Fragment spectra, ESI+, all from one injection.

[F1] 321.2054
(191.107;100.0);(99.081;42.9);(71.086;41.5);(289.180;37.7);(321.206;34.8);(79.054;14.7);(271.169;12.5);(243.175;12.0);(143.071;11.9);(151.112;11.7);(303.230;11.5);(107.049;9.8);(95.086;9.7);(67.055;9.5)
Losses from the precursor: CH4O to 289.180. Fragment formulas: 289.180 C18H25O3+, 191.107 C12H15O2+, 99.081 C6H11O+, 71.086 C5H11+. Ion C19H29O4+, likely [M+H]+ of C19H28O4; structure open. Confidence 0.72. tR 4.1 min.

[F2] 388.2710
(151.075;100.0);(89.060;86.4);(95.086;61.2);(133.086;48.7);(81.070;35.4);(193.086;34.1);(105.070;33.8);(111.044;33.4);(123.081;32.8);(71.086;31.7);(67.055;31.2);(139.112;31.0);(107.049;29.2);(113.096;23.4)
Ion C20H38NO6+, likely [M+NH4]+ of C20H34O6; structure open. A better scan would help confirm this. Confidence 0.77. tR 4.1 min.

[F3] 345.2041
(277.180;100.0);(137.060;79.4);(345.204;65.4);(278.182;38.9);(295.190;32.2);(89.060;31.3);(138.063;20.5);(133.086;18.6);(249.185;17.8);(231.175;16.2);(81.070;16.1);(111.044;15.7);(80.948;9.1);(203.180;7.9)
Fragments: 277.180 C17H25O3+, 249.185 C16H25O2+, 137.060 C8H9O2+. Ion C19H30NaO4+, likely [M+Na]+ of C19H30O4; structure open. Confidence 0.75. tR 4.1 min.

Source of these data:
Source given for the study: environmental samples
Mass spectrometer: Q Exactive
Preparation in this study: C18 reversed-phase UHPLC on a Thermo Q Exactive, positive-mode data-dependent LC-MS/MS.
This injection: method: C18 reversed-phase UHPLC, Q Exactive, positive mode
Data set: EMP 500 Metabolomics
Keywords: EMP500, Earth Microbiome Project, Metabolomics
